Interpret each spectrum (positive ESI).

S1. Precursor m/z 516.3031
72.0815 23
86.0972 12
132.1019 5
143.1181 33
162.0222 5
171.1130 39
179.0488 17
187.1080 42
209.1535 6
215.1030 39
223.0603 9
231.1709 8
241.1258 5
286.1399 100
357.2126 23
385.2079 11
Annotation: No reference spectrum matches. No formula scored well. Fragments with one fitting formula: 171.1130 C8H15N2O2+, 143.1181 C7H15N2O+, 132.1019 C6H14NO2+. Observed at 4.2 min.

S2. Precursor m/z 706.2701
121.0651 6 C8H9O+
125.0599 4 C7H9O2+
133.0285 28 C8H5O2+
136.0757 4 C8H10NO+
137.0596 6 C8H9O2+
149.0597 4 C9H9O2+
153.0547 7 C8H9O3+
155.0700 8 C8H11O3+
164.0708 10 C9H10NO2+
165.0547 29 C9H9O3+
167.0703 16 C9H11O3+
177.0548 28 C10H9O3+
181.0856 6 C10H13O3+
183.0652 21 C9H11O4+
195.0653 100 C10H11O4+
197.0805 6 C10H13O4+
213.0759 74 C10H13O5+
314.1387 67 C18H20NO4+
345.1332 30 C19H21O6+
Annotation: Ion formula probably C34H44NO15+. Confidence 0.81. Observed at 4.1 min.

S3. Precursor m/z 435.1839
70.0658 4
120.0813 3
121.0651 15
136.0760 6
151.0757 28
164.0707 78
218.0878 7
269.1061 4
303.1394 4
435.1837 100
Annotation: Ion formula C17H32NaO11+; adduct and structure open. Another ion of the same compound would help confirm this. Observed at 3.9 min.

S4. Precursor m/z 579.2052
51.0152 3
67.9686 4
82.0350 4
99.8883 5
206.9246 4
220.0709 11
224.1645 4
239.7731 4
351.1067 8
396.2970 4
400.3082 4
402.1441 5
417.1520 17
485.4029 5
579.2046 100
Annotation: Ion formula probably C26H36NaO13+. Observed at 4.0 min.

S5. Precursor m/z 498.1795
137.0597 11 C8H9O2+
155.0708 8 C8H11O3+
165.0546 6 C9H9O3+
169.0860 10 C9H13O3+
181.0858 8 C10H13O3+
193.0321 16 C10H9O2S+
197.0810 100 C10H13O4+
213.1237 8
327.1222 5 C19H19O5+
Annotation: Ion formula probably C23H32NO9S+. Another ion of the same compound would help confirm this. Confidence 0.59. Observed at 4.0 min.

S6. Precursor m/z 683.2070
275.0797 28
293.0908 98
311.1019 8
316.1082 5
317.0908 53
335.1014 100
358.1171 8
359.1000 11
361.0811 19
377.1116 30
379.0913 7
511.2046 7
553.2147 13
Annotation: Ion formula probably C29H38NaO17+. The selected precursor is its M+2 isotope peak. Observed at 4.2 min.

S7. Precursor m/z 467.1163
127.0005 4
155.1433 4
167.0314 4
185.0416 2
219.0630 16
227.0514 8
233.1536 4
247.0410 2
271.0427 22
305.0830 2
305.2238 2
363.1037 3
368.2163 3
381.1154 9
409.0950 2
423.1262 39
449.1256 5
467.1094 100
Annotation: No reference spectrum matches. No formula scored well. Precursor loses CO2 to 423.1262, C3H2O3 to 381.1154. Fragments with one fitting formula: 155.1433 C10H19O+. Observed at 4.2 min.

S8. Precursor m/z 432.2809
87.0446 5 C4H7O2+
89.0602 100 C4H9O2+ from *CCOCCO
133.0860 91 C6H13O3+ from *CCOCCOCCO
177.1123 29 C8H17O4+ from *CCOCCOCCOCCO
199.1481 10 C15H19+
217.1588 7 C15H21O+
221.1380 5 C10H21O5+ from *CCOCCOCCOCCOCCO
415.2538 23 C18H39O10+ (NH3 lost)
Annotation: [M+NH4]+ of C18H38O10, probably Nonaethylene glycol, OCCOCCOCCOCCOCCOCCOCCOCCOCCO. Confidence 0.88. Observed at 3.9 min.
Chance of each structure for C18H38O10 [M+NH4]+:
Nonaethylene glycol, OCCOCCOCCOCCOCCOCCOCCOCCOCCO (0.88)
none of these (0.12)

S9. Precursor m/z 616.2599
149.0597 8 C9H9O2+
153.0911 4 C9H13O2+
161.0598 13 C10H9O2+
177.0549 16 C10H9O3+
181.0857 18 C10H13O3+
191.0703 15 C11H11O3+
193.0862 18 C11H13O3+
209.0808 100 C11H13O4+
Annotation: [M+NH4]+ of C28H38O14; a weak lead is COc1cc(C=CCO)cc(OC)c1OC(CO)C(O)c1cc(OC)c(OC2OC(CO)C(O)C(O)C2O)c(OC)c1 or something close to it. Confidence 0.52. Observed at 4.2 min.
Chance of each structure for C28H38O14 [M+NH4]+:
COc1cc(C=CCO)cc(OC)c1OC(CO)C(O)c1cc(OC)c(OC2OC(CO)C(O)C(O)C2O)c(OC)c1 (0.11)
COc1cc(C(O)C(COC2OC(CO)C(O)C(O)C2O)Oc2c(OC)cc(C=CCO)cc2OC)cc(OC)c1O (0.09)
COc1cc(C(O)C(CO)Oc2c(OC)cc(C=CCOC3OC(CO)C(O)C(O)C3O)cc2OC)cc(OC)c1O (0.04)
COc1cc(C(O)C(COC2C(O)OC(CO)C(O)C2O)Oc2c(OC)cc(C=CCO)cc2OC)cc(OC)c1O (0.03)
none of these (0.73)

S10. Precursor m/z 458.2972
59.0499 51 C3H7O+
84.0814 13 C5H10N+
117.0913 46 C6H13O2+
144.1022 5 C7H14NO2+
175.1329 12 C9H19O3+
193.1433 6 C9H21O4+
251.1853 100 C12H27O5+
Annotation: Ion formula C21H40N5O6+; adduct and structure open. This scan alone may not settle the call. Confidence 0.96. Observed at 4.1 min.

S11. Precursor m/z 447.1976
85.0291 9 C4H5O2+
115.0391 5 C5H7O3+
127.0392 6 C6H7O3+
133.0496 5 C5H9O4+
136.0758 100 C8H10NO+
145.0498 8 C6H9O4+
268.0813 9 C12H14NO6+
298.1289 13 C14H20NO6+
Annotation: Likely formula C19H27NO10 ([M+NH4]+, ion C19H31N2O10+). Another ion of the same compound would help confirm this. Confidence 0.85. Observed at 4.2 min.

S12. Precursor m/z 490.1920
70.0661 5 C4H8N+
86.0972 8 C5H12N+
107.8562 5
127.0399 6 C6H7O3+
155.0703 11 C8H11O3+
177.0549 8 C10H9O3+
197.0809 100 C10H13O4+
208.7870 5
216.1227 8 C10H18NO4+
241.0450 17
242.0478 11
308.3485 5
Annotation: Ion formula probably C21H32NO12+. Confidence 0.78. Observed at 4.2 min.

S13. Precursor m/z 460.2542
123.1171 20 C9H15+
189.0761 7 C8H13O5+
206.1028 5 C8H16NO5+
246.1336 100 C11H20NO5+
272.1498 4 C13H22NO5+
460.2552 43 C22H38NO9+ precursor
Annotation: Likely formula C22H37NO9 ([M+H]+, ion C22H38NO9+). Confidence 0.85. Observed at 4.1 min.
Chance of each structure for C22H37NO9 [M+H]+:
COC(=O)CCC(=O)OC1CC(C)(C)N(CCOC(=O)CCC(=O)OCCO)C(C)(C)C1 (in silico) (0.20)
none of these (0.80)

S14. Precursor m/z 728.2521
185.0423 1 C6H10NaO5+
186.0516 1
189.0520 3 C9H10NaO3+
205.0473 4 C9H10NaO4+
227.9889 1
236.0657 4 C10H13NaO5+•
277.0677 2 C12H14NaO6+
322.1282 2 C16H20NO6+
335.1098 3 C15H20NaO7+
336.1211 2 C18H19NNaO4+
337.0900 4 C14H18NaO8+
349.1141 2 C14H21O10+
351.1047 31
352.1158 18 C18H19NNaO5+
377.0846 3 C16H18NaO9+
382.1273 1 C19H21NNaO6+
498.1735 16 C24H29NNaO9+
514.1674 2
515.1788 3
566.2000 13 C28H33NNaO10+
636.7443 1
728.2526 100 C34H43NNaO15+ precursor
Annotation: Ion formula probably C34H43NNaO15+. Another ion of the same compound would help confirm this. Confidence 0.79. Observed at 4.1 min.

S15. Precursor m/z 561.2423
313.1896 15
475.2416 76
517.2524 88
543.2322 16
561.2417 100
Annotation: Ion formula probably C28H37N2O10+. This scan alone may not settle the call. Observed at 4.0 min.

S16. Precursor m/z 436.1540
145.0495 6 C6H9O4+
227.1180 10 C14H15N2O+
241.0639 17 C10H13N2O3S+
269.1292 16 C16H17N2O2+
272.1154 6
287.1391 80 C16H19N2O3+
315.1340 100 C17H19N2O4+
418.1463 7
436.1534 12 C20H26N3O6S+ precursor
Annotation: Ion formula probably C20H26N3O6S+. Confidence 0.66. Observed at 4.1 min.

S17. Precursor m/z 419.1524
86.0970 4
171.0992 7 C7H16NaO3+
330.1099 5
333.1527 16 C13H26NaO8+ (C3H2O3 lost)
375.1627 100 C15H28NaO9+ (CO2 lost)
419.1524 88 C16H28NaO11+ precursor
Annotation: Likely formula C16H28O11 ([M+Na]+, ion C16H28NaO11+). Confidence 0.85. Observed at 4.0 min.

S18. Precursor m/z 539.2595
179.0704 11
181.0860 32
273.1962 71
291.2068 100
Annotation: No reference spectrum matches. Candidate ion formulas, none certain: C26H39N2O10+ (score 0.67, explains 100%). If C26H39N2O10+: fragment formulas: 291.2068 C17H27N2O2+, 273.1962 C17H25N2O+, 181.0860 C10H13O3+, 179.0704 C10H11O3+. Observed at 3.9 min.

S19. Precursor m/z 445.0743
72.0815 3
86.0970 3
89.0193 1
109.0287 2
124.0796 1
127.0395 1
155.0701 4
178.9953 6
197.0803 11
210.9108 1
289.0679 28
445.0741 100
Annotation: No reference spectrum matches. No formula scored well. Fragments with one fitting formula: 155.0701 C8H11O3+, 127.0395 C6H7O3+, 109.0287 C6H5O2+. Observed at 4.2 min.

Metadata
Source given for the study: Viridiplantae
MS platform: Orbitrap Fusion
Study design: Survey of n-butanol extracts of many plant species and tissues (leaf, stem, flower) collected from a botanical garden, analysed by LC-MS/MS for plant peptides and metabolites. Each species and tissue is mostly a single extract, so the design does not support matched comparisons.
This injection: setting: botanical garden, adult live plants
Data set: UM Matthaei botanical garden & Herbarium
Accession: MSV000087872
